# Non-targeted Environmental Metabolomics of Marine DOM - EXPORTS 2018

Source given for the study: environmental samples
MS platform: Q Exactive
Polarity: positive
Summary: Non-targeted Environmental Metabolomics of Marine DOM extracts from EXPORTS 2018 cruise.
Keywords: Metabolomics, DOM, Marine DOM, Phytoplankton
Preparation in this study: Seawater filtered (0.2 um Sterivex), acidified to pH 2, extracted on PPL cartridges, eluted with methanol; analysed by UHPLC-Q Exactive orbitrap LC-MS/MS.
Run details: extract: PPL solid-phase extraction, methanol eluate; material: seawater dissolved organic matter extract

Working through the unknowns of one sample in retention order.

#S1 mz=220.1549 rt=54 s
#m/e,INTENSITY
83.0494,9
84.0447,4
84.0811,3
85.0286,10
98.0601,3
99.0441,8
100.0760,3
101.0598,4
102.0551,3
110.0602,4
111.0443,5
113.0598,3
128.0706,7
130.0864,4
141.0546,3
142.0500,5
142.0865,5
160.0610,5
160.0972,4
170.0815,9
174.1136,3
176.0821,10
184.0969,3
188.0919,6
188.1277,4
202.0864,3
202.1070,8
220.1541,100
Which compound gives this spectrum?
Likely formula C10H21NO4 ([M+H]+, ion C10H22NO4+). Confidence 0.76.
Peaks:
83.0494 C5H7O+
84.0447 C4H6NO+
84.0811 C5H10N+
85.0286 C4H5O2+
98.0601 C5H8NO+
99.0441 C5H7O2+
100.0760 C5H10NO+
101.0598 C5H9O2+
102.0551 C4H8NO2+
110.0602 C6H8NO+
111.0443 C6H7O2+
113.0598 C6H9O2+
130.0864 C6H12NO2+
142.0865 C7H12NO2+
160.0972 C7H14NO3+
174.1136 C8H16NO3+
188.1277 C9H18NO3+
220.1541 C10H22NO4+ precursor

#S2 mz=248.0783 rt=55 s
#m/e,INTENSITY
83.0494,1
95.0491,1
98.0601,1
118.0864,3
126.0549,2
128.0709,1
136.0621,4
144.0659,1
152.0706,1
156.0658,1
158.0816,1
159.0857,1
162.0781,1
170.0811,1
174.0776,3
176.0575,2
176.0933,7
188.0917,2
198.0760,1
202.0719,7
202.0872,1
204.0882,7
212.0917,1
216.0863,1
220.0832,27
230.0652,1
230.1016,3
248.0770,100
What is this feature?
[M+H-H2O]+ of C10H11N5O4; best candidate, uncertain: 2-(7H-purin-6-ylamino)pentanedioic acid, O=C(O)CCC(Nc1ncnc2nc[nH]c12)C(=O)O. Confidence 0.53.
Peaks:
83.0494 C5H7O+
126.0549 C6H8NO2+
136.0621 C5H6N5+
152.0706 C8H10NO2+
162.0781 C7H8N5+
174.0776 C8H8N5+
176.0575 C7H6N5O+
176.0933 C8H10N5+
202.0719 C9H8N5O+
204.0882 C9H10N5O+
220.0832 C9H10N5O2+
248.0770 C10H10N5O3+ precursor
Structure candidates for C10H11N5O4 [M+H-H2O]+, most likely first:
2-(7H-purin-6-ylamino)pentanedioic acid, O=C(O)CCC(Nc1ncnc2nc[nH]c12)C(=O)O 0.53
other 0.47

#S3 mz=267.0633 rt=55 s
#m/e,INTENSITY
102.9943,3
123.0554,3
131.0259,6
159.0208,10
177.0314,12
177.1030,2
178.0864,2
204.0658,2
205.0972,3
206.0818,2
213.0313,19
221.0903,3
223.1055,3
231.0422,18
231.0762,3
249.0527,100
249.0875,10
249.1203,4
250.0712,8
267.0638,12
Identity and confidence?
Likely metal adduct ion. Confidence 0.65.
